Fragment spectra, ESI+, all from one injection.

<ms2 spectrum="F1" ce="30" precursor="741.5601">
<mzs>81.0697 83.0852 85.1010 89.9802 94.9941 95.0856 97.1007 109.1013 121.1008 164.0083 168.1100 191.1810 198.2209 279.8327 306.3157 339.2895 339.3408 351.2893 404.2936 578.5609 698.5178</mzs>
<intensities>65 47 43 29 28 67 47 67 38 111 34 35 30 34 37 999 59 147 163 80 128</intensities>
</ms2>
Likely the lipid PE O-35:1 (C40H80NO7P, [M+Na]+). The selected precursor is its M+1 isotope peak. Estimated probability 0.72. It comes off at 16.1 min.

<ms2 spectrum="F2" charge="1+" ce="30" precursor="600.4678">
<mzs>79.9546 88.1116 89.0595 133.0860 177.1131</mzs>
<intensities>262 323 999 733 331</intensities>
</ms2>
Ion formula probably C30H66NO10+. Likely class: Organooxygen compounds. Estimated probability 0.89. It comes off at 16.1 min.
Assigned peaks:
  89.0595 = C4H9O2+
  133.0860 = C6H13O3+

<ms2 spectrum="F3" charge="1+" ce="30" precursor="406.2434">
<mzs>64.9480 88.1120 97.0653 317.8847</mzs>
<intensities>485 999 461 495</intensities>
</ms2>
Ion formula probably C19H36NO8+. Estimated probability 0.51. It comes off at 16.2 min.
Assigned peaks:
  88.1120 = C5H14N+
  97.0653 = C6H9O+

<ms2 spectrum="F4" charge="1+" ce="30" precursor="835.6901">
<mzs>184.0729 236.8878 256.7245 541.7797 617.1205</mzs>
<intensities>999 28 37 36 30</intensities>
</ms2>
Ion formula probably C46H96N2O8P+. Likely class: Glycerophospholipids. Estimated probability 0.72. It comes off at 16.2 min.
Assigned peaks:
  184.0729 = C5H15NO4P+

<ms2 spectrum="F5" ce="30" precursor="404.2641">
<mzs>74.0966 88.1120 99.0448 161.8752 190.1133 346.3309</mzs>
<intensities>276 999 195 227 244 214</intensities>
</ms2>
Ion formula probably C20H38NO7+. This ion alone may not settle the call. Estimated probability 0.70. It comes off at 16.2 min.
Assigned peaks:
  74.0966 = C4H12N+
  88.1120 = C5H14N+
  99.0448 = C5H7O2+

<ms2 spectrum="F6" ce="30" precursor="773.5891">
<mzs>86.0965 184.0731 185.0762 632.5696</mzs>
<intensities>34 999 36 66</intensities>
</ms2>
Composition C43H83NO8P+; not identified further. Likely class: Glycerophospholipids. The selected precursor is its M+1 isotope peak. Estimated probability 0.98. The spectrum may be mixed. It comes off at 16.2 min.

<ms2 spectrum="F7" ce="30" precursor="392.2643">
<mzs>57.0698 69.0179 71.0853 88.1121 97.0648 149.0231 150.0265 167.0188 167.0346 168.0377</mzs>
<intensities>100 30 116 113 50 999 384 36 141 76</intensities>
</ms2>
Ion formula probably C19H38NO7+. This ion alone may not settle the call. Estimated probability 0.82. The spectrum may be mixed. It comes off at 16.2 min.
Assigned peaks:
  57.0698 = C4H9+
  71.0853 = C5H11+
  88.1121 = C5H14N+
  97.0648 = C6H9O+
  149.0231 = C8H5O3+
  167.0346 = C8H7O4+

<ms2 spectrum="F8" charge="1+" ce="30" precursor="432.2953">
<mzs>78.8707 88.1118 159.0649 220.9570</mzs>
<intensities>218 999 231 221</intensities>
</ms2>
Ion formula probably C22H42NO7+. A better scan would help confirm this. Estimated probability 0.83. The spectrum may be mixed. It comes off at 16.2 min.
Assigned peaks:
  88.1118 = C5H14N+
  159.0649 = C7H11O4+

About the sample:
Source: Caenorhabditis elegans
MS platform: Thermo Orbitrap ID-X Tribrid
Sample metadata: material: whole worms (day 1 adults); medium: NGM plates with OP50, 51 mM NaCl; time: day 1 adult; method: positive mode lipidomics, C18; genotype: osm-8(dr170) mutant; sample source: C.Elegans tissue
Dataset: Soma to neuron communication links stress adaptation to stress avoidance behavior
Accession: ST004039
